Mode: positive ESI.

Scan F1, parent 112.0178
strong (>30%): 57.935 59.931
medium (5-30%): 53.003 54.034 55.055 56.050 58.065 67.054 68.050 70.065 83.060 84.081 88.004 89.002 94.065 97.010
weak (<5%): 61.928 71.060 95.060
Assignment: No confident match or formula. It comes off at 15.4 min.

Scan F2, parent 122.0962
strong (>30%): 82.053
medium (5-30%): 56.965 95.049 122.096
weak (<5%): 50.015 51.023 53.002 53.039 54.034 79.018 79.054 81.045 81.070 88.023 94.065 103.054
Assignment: Ion formula C8H12N+; adduct and structure open. Some main peaks are unassigned, so the spectrum may be mixed. It comes off at 15.4 min.

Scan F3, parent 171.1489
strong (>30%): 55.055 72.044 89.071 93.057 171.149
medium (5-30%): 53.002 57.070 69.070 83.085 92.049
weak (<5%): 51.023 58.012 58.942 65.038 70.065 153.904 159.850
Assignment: Likely formula C9H18N2O ([M+H]+, ion C9H19N2O+). It comes off at 15.4 min.
Assigned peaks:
- 51.023 C4H3+
- 53.002 C3HO+
- 55.055 C4H7+
- 57.070 C4H9+
- 65.038 C5H5+
- 69.070 C5H9+
- 70.065 C4H8N+
- 72.044 C3H6NO+ (C6H13N lost)
- 83.085 C6H11+ (C3H8N2O lost)
- 89.071 C3H9N2O+ (C6H10 lost)
- 92.049 C6H6N+ (C3H13NO lost)
- 93.057 C6H7N+•
- 171.149 C9H19N2O+ (precursor)
Possible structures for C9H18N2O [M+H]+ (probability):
- 3-Cyclohexyl-1,1-dimethylurea, CN(C)C(=O)NC1CCCCC1 0.29
- none of these 0.71

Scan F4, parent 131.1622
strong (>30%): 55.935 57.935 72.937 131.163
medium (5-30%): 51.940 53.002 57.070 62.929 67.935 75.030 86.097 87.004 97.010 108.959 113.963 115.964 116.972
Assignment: Reads as inorganic or metal-containing ion. It comes off at 15.4 min.

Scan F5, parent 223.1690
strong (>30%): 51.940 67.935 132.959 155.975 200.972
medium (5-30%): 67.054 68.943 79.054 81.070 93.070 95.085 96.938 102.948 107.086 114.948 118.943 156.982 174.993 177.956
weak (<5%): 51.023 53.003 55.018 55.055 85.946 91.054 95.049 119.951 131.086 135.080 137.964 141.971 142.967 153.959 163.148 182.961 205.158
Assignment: Likely formula C14H22O2 ([M+H]+, ion C14H23O2+). Some main peaks are unassigned, so the spectrum may be mixed. It comes off at 15.4 min.

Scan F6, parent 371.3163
strong (>30%): 53.039 55.055 57.070 67.054 69.070 71.085 79.054 81.070 82.073 83.085 91.054 92.057 95.049 95.086 96.089 105.070 109.101 135.117 147.117 148.120 161.132 162.136 184.073
medium (5-30%): 65.039 80.058 84.089 93.070 97.101 107.085 110.104 119.085 121.101 123.117 136.120 149.132 176.151
Assignment: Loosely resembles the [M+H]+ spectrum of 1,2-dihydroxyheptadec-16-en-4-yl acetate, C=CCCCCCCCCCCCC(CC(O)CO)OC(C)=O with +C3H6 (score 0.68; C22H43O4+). Tentative formulas, best first: C22H43O4+ 0.40. By mass alone: 161.132 C12H17+, 149.132 C11H17+, 147.117 C11H15+, 135.117 C10H15+, 123.117 C9H15+, 121.101 C9H13+, 119.085 C9H11+, 109.101 C8H13+, 107.085 C8H11+, 105.070 C8H9+, 97.101 C7H13+, 95.086 C7H11+, 95.049 C6H7O+, 93.070 C7H9+, 91.054 C7H7+, 83.085 C6H11+, 81.070 C6H9+, 79.054 C6H7+, 71.085 C5H11+, 69.070 C5H9+, 67.054 C5H7+, 65.039 C5H5+, 57.070 C4H9+, 55.055 C4H7+, 53.039 C4H5+. It comes off at 15.4 min.

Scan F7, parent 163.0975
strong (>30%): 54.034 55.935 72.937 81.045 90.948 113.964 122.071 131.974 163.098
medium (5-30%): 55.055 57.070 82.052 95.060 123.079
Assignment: Ion formula C8H11N4+; adduct and structure open. Some main peaks are unassigned, so the spectrum may be mixed. It comes off at 15.5 min.

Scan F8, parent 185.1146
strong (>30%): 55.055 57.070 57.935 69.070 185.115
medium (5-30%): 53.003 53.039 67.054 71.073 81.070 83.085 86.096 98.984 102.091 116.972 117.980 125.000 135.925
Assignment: By mass alone: 57.070 C4H9+. It comes off at 15.5 min.

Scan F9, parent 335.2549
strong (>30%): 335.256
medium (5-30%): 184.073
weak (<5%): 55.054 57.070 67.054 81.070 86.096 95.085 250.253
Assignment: By mass alone: 95.085 C7H11+, 86.096 C5H12N+, 81.070 C6H9+, 67.054 C5H7+, 57.070 C4H9+, 55.054 C4H7+. It comes off at 15.5 min.

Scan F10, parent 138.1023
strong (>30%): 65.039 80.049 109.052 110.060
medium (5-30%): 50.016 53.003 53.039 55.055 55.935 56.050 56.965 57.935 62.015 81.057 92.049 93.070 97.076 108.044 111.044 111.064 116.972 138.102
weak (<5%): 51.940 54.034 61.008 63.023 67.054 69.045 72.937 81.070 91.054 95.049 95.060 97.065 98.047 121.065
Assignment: Best ion formula, uncertain: C7H12N3+. Some main peaks are unassigned, so the spectrum may be mixed. It comes off at 15.5 min.

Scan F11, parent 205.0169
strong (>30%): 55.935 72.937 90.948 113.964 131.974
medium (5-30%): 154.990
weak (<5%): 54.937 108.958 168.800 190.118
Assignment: Reads as inorganic or metal-containing ion. It comes off at 15.5 min.

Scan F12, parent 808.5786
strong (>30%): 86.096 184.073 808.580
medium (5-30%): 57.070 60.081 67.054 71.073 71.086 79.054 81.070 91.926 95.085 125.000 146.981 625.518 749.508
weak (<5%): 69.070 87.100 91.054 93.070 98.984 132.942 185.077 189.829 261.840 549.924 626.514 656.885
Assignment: Best ion formula, uncertain: C44H84NNaO8P+. It comes off at 15.5 min.
Assigned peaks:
- 57.070 C4H9+
- 60.081 C3H10N+
- 67.054 C5H7+
- 69.070 C5H9+
- 71.086 C5H11+
- 79.054 C6H7+
- 81.070 C6H9+
- 86.096 C5H12N+
- 95.085 C7H11+
- 146.981 C2H5NaO4P+
- 749.508 C41H75NaO8P+ (C3H9N lost)
- 808.580 C44H84NNaO8P+ (precursor)

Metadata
Organism or sample type: Homo sapiens
Mass spectrometer: Q Exactive
Clinical group: first episode psychosis
Material: plasma
Dataset: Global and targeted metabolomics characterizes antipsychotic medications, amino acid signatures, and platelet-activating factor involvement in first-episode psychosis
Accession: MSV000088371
